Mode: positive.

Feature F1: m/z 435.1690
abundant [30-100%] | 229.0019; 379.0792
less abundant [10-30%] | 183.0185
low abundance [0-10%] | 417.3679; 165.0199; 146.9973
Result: C19H33O7P2+; most likely C19H32O7P2 as [M+H]+. No structure assigned. Likely class: Benzene and substituted derivatives. This scan alone may not settle the call. Confidence 0.88. tR 7.6 min.
Assigned peaks: 229.0019 = C5H11O6P2+
Candidates for C19H32O7P2 [M+H]+, with the chance of each: CC(C)(C)c1ccc(OP2OCC(CO)(COP(O)O)CO2)c(C(C)(C)C)c1 (in silico), p=0.16; not listed, p=0.84

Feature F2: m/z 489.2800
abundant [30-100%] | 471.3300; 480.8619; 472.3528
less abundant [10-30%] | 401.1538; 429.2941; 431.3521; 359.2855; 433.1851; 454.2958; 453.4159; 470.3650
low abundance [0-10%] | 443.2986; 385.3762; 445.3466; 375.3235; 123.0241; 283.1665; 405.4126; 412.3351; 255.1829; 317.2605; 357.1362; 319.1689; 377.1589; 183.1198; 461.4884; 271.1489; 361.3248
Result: Ion formula probably C26H42NaO7+. This scan alone may not settle the call. Much of the strong signal is not assigned to this ion. tR 8.9 min.

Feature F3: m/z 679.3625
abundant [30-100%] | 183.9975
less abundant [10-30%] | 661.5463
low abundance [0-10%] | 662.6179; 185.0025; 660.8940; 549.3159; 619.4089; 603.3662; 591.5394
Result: Tentative formulas, best first: C38H56NaO7S+ 0.11. tR 13.2 min.

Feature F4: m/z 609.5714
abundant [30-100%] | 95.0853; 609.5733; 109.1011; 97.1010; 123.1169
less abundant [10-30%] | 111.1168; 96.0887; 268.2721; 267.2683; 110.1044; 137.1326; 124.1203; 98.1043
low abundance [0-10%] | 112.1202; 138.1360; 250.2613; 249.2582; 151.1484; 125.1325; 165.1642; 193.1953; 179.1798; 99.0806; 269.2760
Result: Tentative formulas, best first: C41H73N2O+ 0.12. By mass alone: 151.1484 C11H19+, 137.1326 C10H17+, 125.1325 C9H17+, 123.1169 C9H15+, 111.1168 C8H15+, 109.1011 C8H13+, 97.1010 C7H13+, 95.0853 C7H11+. tR 25.2 min.

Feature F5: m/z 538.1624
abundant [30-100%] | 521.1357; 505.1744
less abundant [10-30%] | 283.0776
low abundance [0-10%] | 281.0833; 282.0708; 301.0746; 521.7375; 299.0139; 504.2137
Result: Tentative formulas, best first: C25H30FNO9P+ 0.34. Mass differences fit NH3 to 521.1357. tR 18.9 min.

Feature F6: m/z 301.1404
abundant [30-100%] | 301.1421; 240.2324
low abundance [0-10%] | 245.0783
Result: Ion formula probably C16H22NaO4+. tR 5.1 min.

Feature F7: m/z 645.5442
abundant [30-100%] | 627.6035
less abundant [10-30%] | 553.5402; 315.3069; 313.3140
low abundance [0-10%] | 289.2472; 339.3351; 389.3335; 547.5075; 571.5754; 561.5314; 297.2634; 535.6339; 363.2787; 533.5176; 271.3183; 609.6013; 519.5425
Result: Ion formula probably C41H73O5+. This scan alone may not settle the call. Much of the strong signal is not assigned to this ion. tR 23.3 min.

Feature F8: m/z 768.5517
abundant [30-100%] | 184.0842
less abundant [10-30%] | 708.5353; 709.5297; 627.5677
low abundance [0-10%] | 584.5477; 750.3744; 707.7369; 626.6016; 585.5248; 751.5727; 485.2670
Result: Ion formula probably C43H79NO8P+. This scan alone may not settle the call. tR 18.1 min.

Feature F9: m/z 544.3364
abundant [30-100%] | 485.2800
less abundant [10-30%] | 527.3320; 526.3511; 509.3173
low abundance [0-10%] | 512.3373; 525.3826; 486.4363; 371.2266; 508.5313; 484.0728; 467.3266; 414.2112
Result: Ion formula C26H52NNaO7P+; adduct and structure open. This ion alone may not settle the call. Much of the strong signal is not assigned to this ion. tR 8.0 min.

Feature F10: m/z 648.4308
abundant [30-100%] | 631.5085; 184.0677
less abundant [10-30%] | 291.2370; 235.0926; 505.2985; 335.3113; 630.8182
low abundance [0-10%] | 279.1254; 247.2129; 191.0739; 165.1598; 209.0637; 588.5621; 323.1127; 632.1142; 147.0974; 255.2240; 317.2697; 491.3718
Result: Ion formula C33H62NO11+; adduct and structure open. This scan alone may not settle the call. Much of the strong signal is not assigned to this ion. tR 7.0 min.

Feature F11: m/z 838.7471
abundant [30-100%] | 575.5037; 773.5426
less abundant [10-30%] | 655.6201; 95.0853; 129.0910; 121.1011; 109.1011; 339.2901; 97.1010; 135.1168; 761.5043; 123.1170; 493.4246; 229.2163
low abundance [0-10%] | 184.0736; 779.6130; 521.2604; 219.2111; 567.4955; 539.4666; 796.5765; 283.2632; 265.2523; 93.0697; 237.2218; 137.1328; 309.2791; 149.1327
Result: By mass alone: 149.1327 C11H17+, 137.1328 C10H17+, 135.1168 C10H15+, 129.0910 C7H13O2+, 123.1170 C9H15+, 121.1011 C9H13+, 109.1011 C8H13+, 97.1010 C7H13+, 95.0853 C7H11+, 93.0697 C7H9+. tR 26.0 min.

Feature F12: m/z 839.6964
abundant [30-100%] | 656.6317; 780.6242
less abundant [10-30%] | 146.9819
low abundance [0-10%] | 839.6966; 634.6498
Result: C47H97N2NaO6P+; most likely C47H97N2O6P as [M+Na]+. No structure assigned. Likely class: Sphingolipids. Confidence 0.76. tR 24.8 min.
Assigned peaks: 146.9819 = C2H5NaO4P+; 634.6498 = C42H84NO2+; 780.6242 = C44H88NNaO6P+; 839.6966 = C47H97N2NaO6P+ precursor

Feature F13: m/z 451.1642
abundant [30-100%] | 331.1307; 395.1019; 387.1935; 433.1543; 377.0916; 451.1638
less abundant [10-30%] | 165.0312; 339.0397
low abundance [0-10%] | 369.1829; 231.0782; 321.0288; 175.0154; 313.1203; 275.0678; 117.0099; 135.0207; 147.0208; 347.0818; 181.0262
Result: Tentative formulas, best first: C19H33O8P2+ 0.53. The first would be C19H32O8P2 as [M+H]+. Assuming C19H33O8P2+: peaks explained: 433.1543 C19H31O7P2+, 395.1019 C15H25O8P2+, 377.0916 C15H23O7P2+, 369.1829 C19H30O5P+, 339.0397 C11H17O8P2+, 321.0288 C11H15O7P2+, 313.1203 C15H22O5P+, 231.0782 C10H16O4P+, 175.0154 C6H8O4P+, 165.0312 C5H10O4P+. Mass differences fit H2O to 433.1543, C4H8 to 395.1019. tR 5.2 min.

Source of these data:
Sample origin: Homo sapiens
Acquired on: LTQ Orbitrap Velos
Preparation in this study: Lipids extracted from cell monolayers by chloroform/methanol (MPLEx); lipid phase analysed by LC-MS/MS on an LTQ Orbitrap Velos, positive mode.
Study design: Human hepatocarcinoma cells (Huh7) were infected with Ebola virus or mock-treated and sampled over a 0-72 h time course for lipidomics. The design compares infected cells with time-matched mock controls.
Run details: treatment: Ebola virus infection; method: lipidomics LC-MS/MS positive mode, LTQ Orbitrap Velos; extract: chloroform/methanol lipid phase (MPLEx); material: hepatocarcinoma cell line cells; time: 48 h
Title: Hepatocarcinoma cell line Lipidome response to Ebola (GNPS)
Keywords: omics, lipidomics, Ebola
Repository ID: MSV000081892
